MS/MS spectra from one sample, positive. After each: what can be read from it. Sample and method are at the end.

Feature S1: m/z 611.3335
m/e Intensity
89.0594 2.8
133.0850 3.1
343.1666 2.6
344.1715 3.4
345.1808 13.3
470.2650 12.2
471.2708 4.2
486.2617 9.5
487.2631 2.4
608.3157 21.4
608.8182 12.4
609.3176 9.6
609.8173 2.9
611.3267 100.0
Small ions: 89.0594 C4H9O2+. Formula: undetermined. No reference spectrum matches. RT 3.8 min.

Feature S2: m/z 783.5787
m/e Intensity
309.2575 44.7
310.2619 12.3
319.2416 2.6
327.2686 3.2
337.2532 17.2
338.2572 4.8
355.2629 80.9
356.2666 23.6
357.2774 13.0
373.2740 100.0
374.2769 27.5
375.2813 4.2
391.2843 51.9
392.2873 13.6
Tentatively CC(CCC(=O)O)C1CCC2C3C(O)CC4CC(OC(=O)CCC(C)C5CCC6C7C(O)CC8CC(O)CCC8(C)C7CC(O)C56C)CCC4(C)C3CCC12C or a related isomer (C48H78O8, [M+H]+). This scan alone may not settle the call. RT 5.6 min.
Structure candidates for C48H78O8 [M+H]+, most likely first: CC(CCC(=O)O)C1CCC2C3C(O)CC4CC(OC(=O)CCC(C)C5CCC6C7C(O)CC8CC(O)CCC8(C)C7CC(O)C56C)CCC4(C)C3CCC12C 0.27 | CC(CCC(=O)OC1CCC2(C)C(C1)CC(O)C1C2CC(O)C2(C)C(C(C)CCC(=O)O)CCC12)C1CCC2C3CCC4CC(O)CCC4(C)C3CC(O)C12C 0.07 | CC(CCC(=O)OC1CCC2(C)C(C1)CC(O)C1C2CC(O)C2(C)C(C(C)CCC(=O)O)CCC12)C1CCC2C3C(O)CC4CC(O)CCC4(C)C3CCC12C 0.05 | none of these 0.61

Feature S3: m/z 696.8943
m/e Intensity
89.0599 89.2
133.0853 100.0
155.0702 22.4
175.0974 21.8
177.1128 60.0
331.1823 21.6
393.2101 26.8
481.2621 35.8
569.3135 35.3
Small ions: 155.0702 C8H11O3+, 89.0599 C4H9O2+. Possible markers: 89.0599 (polyethylene glycol unit). Formula: undetermined. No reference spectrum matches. RT 4.0 min.

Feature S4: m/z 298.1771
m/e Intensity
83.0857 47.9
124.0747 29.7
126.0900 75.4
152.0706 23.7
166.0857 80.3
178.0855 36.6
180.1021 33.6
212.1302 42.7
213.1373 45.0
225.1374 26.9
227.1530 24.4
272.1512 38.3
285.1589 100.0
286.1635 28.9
Small ions: 152.0706 C8H10NO2+, 83.0857 C6H11+. Formula: undetermined. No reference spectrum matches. RT 4.1 min.

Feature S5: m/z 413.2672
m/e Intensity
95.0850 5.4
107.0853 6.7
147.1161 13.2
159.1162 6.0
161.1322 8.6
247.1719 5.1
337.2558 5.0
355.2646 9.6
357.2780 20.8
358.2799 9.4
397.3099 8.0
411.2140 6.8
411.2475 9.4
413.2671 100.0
Peaks explained: 161.1322 C12H17+, 159.1162 C12H15+, 147.1161 C11H15+, 107.0853 C8H11+, 95.0850 C7H11+. C24H38NaO4+; most likely C24H38O4 as [M+Na]+. No structure assigned. Class: Steroids and steroid derivatives. RT 6.0 min.
Structure candidates for C24H38O4 [M+Na]+, most likely first: 12-Ketolithocholic acid, CC(CCC(=O)O)C1CCC2C3CCC4CC(O)CCC4(C)C3CC(=O)C12C 0.20 | 3beta,6beta-Dihydroxychol-4-en-24-oic Acid, CC(CCC(=O)O)C1CCC2C3CC(O)C4=CC(O)CCC4(C)C3CCC12C 0.04 | Apocholic acid, CC(CCC(=O)O)C1CCC2=C3CCC4CC(O)CCC4(C)C3CC(O)C21C 0.03 | none of these 0.73

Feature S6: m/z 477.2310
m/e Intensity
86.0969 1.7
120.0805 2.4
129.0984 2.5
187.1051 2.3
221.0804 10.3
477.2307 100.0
Small ions: 120.0805 C8H10N+, 86.0969 C5H12N+. Possible markers: 120.0805 (phenylalanine immonium), 86.0969 (leucine or isoleucine immonium). Formula: undetermined. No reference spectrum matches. RT 2.9 min.

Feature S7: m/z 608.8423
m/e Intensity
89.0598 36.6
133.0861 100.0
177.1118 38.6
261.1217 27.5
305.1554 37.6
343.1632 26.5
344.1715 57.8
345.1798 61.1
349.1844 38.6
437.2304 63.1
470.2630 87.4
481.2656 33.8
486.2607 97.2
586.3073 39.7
Small ions: 133.0861 C6H13O3+, 89.0598 C4H9O2+. Possible markers: 133.0861 (polyethylene glycol unit), 89.0598 (polyethylene glycol unit). Formula: undetermined. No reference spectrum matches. RT 3.8 min.

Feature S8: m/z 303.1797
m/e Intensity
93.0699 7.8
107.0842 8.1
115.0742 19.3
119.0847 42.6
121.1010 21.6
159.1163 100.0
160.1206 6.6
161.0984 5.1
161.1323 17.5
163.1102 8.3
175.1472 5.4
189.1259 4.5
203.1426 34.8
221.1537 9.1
Assigned ions: 159.1163 C12H15+, 119.0847 C9H11+. Tentative composition C15H27O6+. RT 3.3 min.

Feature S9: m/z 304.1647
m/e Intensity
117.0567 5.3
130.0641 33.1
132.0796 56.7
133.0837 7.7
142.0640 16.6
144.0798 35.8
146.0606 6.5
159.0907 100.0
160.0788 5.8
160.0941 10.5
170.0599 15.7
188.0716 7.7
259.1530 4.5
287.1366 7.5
Main product ions: 170.0599 C11H8NO+, 159.0907 C10H11N2+, 144.0798 C10H10N+, 142.0640 C10H8N+, 132.0796 C9H10N+, 130.0641 C9H8N+. Likely tryptophylvaline, CC(C)C(NC(=O)C(N)Cc1c[nH]c2ccccc12)C(=O)O or a close isomer (C16H21N3O3, [M+H]+). Class: Carboxylic acids and derivatives. RT 2.6 min.
Structure candidates for C16H21N3O3 [M+H]+, most likely first: tryptophylvaline, CC(C)C(NC(=O)C(N)Cc1c[nH]c2ccccc12)C(=O)O 0.72 | none of these 0.28

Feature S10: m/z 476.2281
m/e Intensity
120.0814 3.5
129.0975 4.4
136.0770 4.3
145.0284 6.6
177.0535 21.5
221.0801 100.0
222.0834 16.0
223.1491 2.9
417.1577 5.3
Peaks explained: 221.0801 C12H13O4+, 177.0535 C10H9O3+, 145.0284 C9H5O2+. Tentative composition C25H34NO8+. RT 3.0 min.

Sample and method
Species: Homo sapiens
Mass spectrometer: impact
Clinical group: Crohn's disease
Material: feces
Treatment: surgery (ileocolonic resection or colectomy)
Study: SEED Grants - IBD Fecal
Repository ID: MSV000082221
